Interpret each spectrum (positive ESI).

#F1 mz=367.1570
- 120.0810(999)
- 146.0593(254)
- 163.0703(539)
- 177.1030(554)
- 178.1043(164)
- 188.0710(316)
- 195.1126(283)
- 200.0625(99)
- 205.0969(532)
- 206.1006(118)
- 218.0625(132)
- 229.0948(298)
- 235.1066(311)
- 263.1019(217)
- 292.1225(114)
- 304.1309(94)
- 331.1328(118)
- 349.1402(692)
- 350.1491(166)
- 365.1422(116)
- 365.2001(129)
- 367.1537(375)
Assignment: Losses from the precursor: 2 H2O to 331.1328, C2H5NO2 to 292.1225. By mass alone: 120.0810 C8H10N+. Often a marker: 120.0810 (phenylalanine immonium); isomers are possible. No confident formula. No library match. It comes off at 2.1 min.

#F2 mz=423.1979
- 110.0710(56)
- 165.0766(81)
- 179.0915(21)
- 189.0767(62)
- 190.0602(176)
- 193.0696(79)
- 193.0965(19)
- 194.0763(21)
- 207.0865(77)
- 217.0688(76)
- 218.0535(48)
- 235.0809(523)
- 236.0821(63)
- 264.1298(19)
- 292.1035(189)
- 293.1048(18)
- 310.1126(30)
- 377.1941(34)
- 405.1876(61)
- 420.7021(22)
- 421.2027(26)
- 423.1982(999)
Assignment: Tentative composition C18H27N6O6+. (p = 0.68). It comes off at 2.1 min.
Annotated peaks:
  423.1982 = C18H27N6O6+ precursor
  405.1876 = C18H25N6O5+
  310.1126 = C12H16N5O5+
  235.0809 = C10H11N4O3+
  218.0535 = C10H8N3O3+
  194.0763 = C5H12N3O5+
  190.0602 = C9H8N3O2+
  189.0767 = C9H9N4O+
  165.0766 = C7H9N4O+
  110.0710 = C5H8N3+

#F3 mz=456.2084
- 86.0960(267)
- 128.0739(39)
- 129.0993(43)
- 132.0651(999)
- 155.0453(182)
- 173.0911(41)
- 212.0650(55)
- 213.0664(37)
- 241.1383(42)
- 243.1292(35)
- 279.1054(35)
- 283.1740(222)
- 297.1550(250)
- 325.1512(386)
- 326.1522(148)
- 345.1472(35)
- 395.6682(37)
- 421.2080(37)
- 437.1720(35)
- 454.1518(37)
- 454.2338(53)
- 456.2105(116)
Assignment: By mass alone: 132.0651 C5H10NO3+, 86.0960 C5H12N+. Often a marker: 86.0960 (leucine or isoleucine immonium); isomers are possible. No confident formula. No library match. It comes off at 2.3 min.

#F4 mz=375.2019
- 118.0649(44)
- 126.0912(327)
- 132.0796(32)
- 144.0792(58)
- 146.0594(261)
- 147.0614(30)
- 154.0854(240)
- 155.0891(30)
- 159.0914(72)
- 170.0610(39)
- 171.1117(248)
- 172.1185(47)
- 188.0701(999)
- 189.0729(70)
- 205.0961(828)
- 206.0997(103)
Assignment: Formula candidates: C19H27N4O4+ (score 0.57, explains 90%). If right, neutral C19H26N4O4, [M+H]+. If C19H27N4O4+: assigned ions: 205.0961 C11H13N2O2+, 188.0701 C11H10NO2+, 171.1117 C8H15N2O2+, 159.0914 C10H11N2+, 154.0854 C8H12NO2+, 146.0594 C9H8NO+, 144.0792 C10H10N+, 126.0912 C7H12NO+, 118.0649 C8H8N+. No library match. It comes off at 2.1 min.

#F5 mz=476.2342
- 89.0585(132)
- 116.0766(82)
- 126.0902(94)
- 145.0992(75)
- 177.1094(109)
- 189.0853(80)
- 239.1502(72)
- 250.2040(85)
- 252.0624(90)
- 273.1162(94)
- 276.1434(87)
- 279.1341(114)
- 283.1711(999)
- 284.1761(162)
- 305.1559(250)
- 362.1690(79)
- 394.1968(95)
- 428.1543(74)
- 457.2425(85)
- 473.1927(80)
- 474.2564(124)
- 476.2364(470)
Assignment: By mass alone: 89.0585 C4H9O2+. No confident formula. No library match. It comes off at 2.3 min.

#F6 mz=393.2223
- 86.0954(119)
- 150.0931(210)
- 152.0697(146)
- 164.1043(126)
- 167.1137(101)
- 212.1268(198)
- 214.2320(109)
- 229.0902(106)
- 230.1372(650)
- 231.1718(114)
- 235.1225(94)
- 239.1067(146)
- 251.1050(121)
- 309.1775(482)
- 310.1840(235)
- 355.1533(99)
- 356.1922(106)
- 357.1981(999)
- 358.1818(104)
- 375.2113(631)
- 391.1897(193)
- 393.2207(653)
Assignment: Tentative composition C17H33N2O8+. (p = 0.83). It comes off at 2.1 min.
Annotated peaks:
  393.2207 = C17H33N2O8+ precursor
  375.2113 = C17H31N2O7+
  358.1818 = C17H28NO7+
  357.1981 = C17H29N2O6+
  356.1922 = C17H28N2O6+•
  310.1840 = C13H28NO7+
  309.1775 = C16H25N2O4+
  231.1718 = C16H23O+
  230.1372 = C11H20NO4+
  229.0902 = C7H17O8+
  212.1268 = C11H18NO3+
  152.0697 = C8H10NO2+
  86.0954 = C5H12N+

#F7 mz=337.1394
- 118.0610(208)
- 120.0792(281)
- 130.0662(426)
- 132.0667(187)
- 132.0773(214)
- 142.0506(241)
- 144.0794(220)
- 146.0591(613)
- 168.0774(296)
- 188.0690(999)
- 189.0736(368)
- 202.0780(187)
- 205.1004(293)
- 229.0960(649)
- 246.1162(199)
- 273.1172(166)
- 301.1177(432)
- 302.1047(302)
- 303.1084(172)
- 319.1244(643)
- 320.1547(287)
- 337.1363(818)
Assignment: Tentative composition C16H21N2O6+. (p = 0.66). It comes off at 2.1 min.
Annotated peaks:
  337.1363 = C16H21N2O6+ precursor
  319.1244 = C16H19N2O5+
  303.1084 = C16H17NO5+•
  301.1177 = C16H17N2O4+
  273.1172 = C12H19NO6+•
  229.0960 = C13H13N2O2+
  188.0690 = C11H10NO2+
  168.0774 = C9H12O3+•
  146.0591 = C9H8NO+
  144.0794 = C10H10N+
  142.0506 = C9H6N2+•
  132.0667 = C8H8N2+•
  120.0792 = C8H10N+

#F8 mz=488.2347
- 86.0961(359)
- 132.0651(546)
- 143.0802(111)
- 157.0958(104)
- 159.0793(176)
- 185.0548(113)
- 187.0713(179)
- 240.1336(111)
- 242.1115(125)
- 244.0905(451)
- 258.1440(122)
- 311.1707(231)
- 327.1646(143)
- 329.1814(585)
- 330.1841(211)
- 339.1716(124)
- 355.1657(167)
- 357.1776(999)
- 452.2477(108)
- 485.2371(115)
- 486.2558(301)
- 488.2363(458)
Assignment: Tentative composition C24H34N5O4S+. A better scan would help confirm this. (p = 0.67). It comes off at 2.3 min.
Annotated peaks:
  357.1776 = C20H25N2O4+
  355.1657 = C17H27N2O4S+
  339.1716 = C17H27N2O3S+
  258.1440 = C11H20N3O4+
  242.1115 = C10H16N3O4+
  240.1336 = C11H18N3O3+
  187.0713 = C7H11N2O4+
  185.0548 = C7H9N2O4+
  159.0793 = C11H11O+
  157.0958 = C7H13N2O2+
  143.0802 = C6H11N2O2+
  132.0651 = C5H10NO3+
  86.0961 = C5H12N+
Candidates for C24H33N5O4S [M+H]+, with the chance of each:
  Cc1ncsc1-c1ccc(CNC(=O)C2CC(O)CN2C(=O)C(NC(=O)CN)C(C)(C)C)cc1 (25%)
  something else (75%)

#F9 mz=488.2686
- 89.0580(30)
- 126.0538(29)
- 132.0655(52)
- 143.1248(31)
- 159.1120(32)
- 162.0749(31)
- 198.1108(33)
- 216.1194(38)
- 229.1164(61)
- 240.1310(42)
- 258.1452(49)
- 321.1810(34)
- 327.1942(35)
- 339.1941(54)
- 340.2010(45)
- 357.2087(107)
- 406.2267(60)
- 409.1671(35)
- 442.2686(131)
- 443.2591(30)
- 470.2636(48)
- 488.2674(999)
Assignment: Tentative composition C20H42NO12+. This ion alone may not settle the call. It comes off at 2.5 min.

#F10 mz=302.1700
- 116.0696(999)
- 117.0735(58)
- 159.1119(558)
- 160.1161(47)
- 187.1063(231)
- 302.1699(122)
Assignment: Likely Ser-Val-Pro, CC(C)C(NC(=O)C(N)CO)C(=O)N1CCCC1C(=O)O or a close isomer (C13H23N3O5, [M+H]+). Class: Carboxylic acids and derivatives. (p = 0.71). It comes off at 2.2 min.
Annotated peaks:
  302.1699 = C13H24N3O5+ precursor
  187.1063 = C8H15N2O3+
  159.1119 = C7H15N2O2+
  116.0696 = C5H10NO2+
Candidates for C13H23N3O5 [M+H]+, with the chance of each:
  Ser-Val-Pro, CC(C)C(NC(=O)C(N)CO)C(=O)N1CCCC1C(=O)O (71%)
  something else (29%)

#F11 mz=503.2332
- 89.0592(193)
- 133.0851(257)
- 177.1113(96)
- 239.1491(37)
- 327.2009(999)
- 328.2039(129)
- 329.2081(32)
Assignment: Likely formula C20H38O14 ([M+H]+, ion C20H39O14+). This ion alone may not settle the call. (p = 0.78). It comes off at 2.4 min.
Annotated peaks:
  327.2009 = C14H31O8+
  177.1113 = C8H17O4+
  133.0851 = C6H13O3+
  89.0592 = C4H9O2+

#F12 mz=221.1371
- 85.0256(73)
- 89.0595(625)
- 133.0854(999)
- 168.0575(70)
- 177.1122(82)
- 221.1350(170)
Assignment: Tentative composition C10H21O5+. (p = 0.54). It comes off at 2.5 min.
Annotated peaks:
  221.1350 = C10H21O5+ precursor
  177.1122 = C8H17O4+
  133.0854 = C6H13O3+
  89.0595 = C4H9O2+
Candidates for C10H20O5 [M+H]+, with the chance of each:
  15-Crown-5, C1COCCOCCOCCOCCO1 (41%)
  something else (59%)

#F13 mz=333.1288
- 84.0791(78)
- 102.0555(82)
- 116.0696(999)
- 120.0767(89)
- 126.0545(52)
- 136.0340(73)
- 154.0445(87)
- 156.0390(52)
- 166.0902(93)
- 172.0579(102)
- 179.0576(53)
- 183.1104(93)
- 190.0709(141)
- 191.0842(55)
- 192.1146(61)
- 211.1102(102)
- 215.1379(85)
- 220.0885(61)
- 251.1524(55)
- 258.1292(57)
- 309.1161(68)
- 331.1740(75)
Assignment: By mass alone: 116.0696 C5H10NO2+, 102.0555 C4H8NO2+, 84.0791 C5H10N+. No confident formula. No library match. It comes off at 2.0 min.

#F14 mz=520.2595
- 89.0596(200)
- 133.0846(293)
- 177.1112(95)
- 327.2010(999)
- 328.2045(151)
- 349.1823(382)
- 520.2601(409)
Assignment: Likely formula C20H38O14 ([M+NH4]+, ion C20H42NO14+). This ion alone may not settle the call. (p = 0.78). It comes off at 2.4 min.
Annotated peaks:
  520.2601 = C20H42NO14+ precursor
  327.2010 = C14H31O8+
  177.1112 = C8H17O4+
  133.0846 = C6H13O3+
  89.0596 = C4H9O2+

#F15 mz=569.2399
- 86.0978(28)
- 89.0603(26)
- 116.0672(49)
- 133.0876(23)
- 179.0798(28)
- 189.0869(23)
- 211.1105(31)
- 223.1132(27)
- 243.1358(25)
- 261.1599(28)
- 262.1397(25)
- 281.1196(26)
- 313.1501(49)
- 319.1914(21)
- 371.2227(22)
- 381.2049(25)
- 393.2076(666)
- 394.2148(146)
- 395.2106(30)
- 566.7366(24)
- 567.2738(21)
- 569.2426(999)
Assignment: Likely formula C22H42O15 ([M+Na]+, ion C22H42NaO15+). A better scan would help confirm this. (p = 0.77). It comes off at 2.6 min.
Annotated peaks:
  569.2426 = C22H42NaO15+ precursor
  393.2076 = C16H34NaO9+
  211.1105 = C15H15O+
Candidates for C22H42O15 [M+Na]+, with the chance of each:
  O=C(O)C1OC(OCCOCCOCCOCCOCCOCCOCCOCCO)C(O)C(O)C1O (in silico) (11%)
  something else (89%)

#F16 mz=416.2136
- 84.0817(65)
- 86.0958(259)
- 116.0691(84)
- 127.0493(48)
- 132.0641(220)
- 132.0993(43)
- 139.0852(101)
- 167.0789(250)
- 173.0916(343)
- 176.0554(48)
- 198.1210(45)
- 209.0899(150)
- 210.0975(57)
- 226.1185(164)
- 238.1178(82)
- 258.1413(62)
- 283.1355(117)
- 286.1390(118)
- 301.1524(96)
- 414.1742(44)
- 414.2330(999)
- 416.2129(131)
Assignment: By mass alone: 132.0641 C5H10NO3+, 116.0691 C5H10NO2+, 86.0958 C5H12N+. Often a marker: 86.0958 (leucine or isoleucine immonium); isomers are possible. No confident formula. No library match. It comes off at 2.2 min.

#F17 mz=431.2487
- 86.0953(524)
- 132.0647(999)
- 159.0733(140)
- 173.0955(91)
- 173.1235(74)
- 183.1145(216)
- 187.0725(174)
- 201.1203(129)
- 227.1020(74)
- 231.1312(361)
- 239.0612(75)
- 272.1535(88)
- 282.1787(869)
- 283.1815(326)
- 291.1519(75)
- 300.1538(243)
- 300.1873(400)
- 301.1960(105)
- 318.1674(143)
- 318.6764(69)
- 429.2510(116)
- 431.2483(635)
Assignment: Likely formula C19H34N4O7 ([M+H]+, ion C19H35N4O7+). (p = 0.77). It comes off at 2.2 min.
Annotated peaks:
  431.2483 = C19H35N4O7+ precursor
  318.1674 = C18H24NO4+
  300.1873 = C14H26N3O4+
  300.1538 = C13H22N3O5+
  291.1519 = C12H23N2O6+
  282.1787 = C14H24N3O3+
  239.0612 = C5H11N4O7+
  231.1312 = C10H19N2O4+
  227.1020 = C10H15N2O4+
  187.0725 = C10H9N3O+•
  183.1145 = C14H15+
  173.0955 = C12H13O+
  132.0647 = C5H10NO3+
  86.0953 = C5H12N+

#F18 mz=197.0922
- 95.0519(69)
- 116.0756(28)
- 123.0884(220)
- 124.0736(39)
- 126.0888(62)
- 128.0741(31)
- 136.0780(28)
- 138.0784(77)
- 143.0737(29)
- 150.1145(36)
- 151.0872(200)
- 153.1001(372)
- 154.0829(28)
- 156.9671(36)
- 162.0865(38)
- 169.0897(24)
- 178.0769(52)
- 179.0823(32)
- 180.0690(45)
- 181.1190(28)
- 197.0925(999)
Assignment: Tentative composition C9H13N2O3+. This ion alone may not settle the call. It comes off at 2.3 min.

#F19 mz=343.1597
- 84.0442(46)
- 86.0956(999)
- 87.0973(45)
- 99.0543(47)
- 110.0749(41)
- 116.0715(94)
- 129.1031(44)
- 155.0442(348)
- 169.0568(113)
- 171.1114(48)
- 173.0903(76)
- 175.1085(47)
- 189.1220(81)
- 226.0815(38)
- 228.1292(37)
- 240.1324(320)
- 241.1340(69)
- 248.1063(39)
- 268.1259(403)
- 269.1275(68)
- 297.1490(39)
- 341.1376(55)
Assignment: Tentative composition C14H23N4O6+. (p = 0.54). It comes off at 2.1 min.
Annotated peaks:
  268.1259 = C12H18N3O4+
  240.1324 = C11H18N3O3+
  189.1220 = C8H17N2O3+
  173.0903 = C7H13N2O3+
  171.1114 = C8H15N2O2+
  155.0442 = C6H7N2O3+
  99.0543 = C4H7N2O+
  86.0956 = C5H12N+
  84.0442 = C4H6NO+

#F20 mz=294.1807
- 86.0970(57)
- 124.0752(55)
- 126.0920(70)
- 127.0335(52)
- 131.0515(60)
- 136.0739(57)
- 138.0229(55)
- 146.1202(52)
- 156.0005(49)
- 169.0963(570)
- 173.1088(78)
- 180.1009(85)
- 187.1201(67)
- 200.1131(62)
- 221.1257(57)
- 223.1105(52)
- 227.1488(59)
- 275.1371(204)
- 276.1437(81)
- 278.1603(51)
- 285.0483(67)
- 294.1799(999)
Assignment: By mass alone: 86.0970 C5H12N+. Formula candidates: C15H24N3O3+ (score 0.30, explains 61%). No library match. It comes off at 2.5 min.

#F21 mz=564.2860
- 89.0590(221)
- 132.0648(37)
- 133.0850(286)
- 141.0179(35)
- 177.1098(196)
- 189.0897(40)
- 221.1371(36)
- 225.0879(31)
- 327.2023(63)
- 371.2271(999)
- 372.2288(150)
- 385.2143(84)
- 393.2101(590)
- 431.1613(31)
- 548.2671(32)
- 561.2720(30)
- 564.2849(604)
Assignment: Likely formula C22H42O15 ([M+NH4]+, ion C22H46NO15+). This ion alone may not settle the call. (p = 0.77). It comes off at 2.6 min.
Annotated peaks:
  564.2849 = C22H46NO15+ precursor
  371.2271 = C16H35O9+
  189.0897 = C12H13O2+
  177.1098 = C8H17O4+
  133.0850 = C6H13O3+
  89.0590 = C4H9O2+

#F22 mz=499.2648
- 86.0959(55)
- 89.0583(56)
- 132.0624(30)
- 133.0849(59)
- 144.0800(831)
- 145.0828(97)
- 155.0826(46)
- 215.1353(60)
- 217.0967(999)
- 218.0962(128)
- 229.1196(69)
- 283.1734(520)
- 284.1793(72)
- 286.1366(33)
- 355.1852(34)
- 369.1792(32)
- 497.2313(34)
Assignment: By mass alone: 144.0800 C10H10N+, 89.0583 C4H9O2+, 86.0959 C5H12N+. No confident formula. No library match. It comes off at 2.3 min.

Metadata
Species: Homo sapiens
MS platform: maXis impact HD
Extract: 90% ethanol-water
Material: stool (fecal swab)
Method: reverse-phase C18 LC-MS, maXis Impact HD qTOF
Study: American Gut Phase 1 - Metabolomics
Tags: human, stool, fecal, metabolome
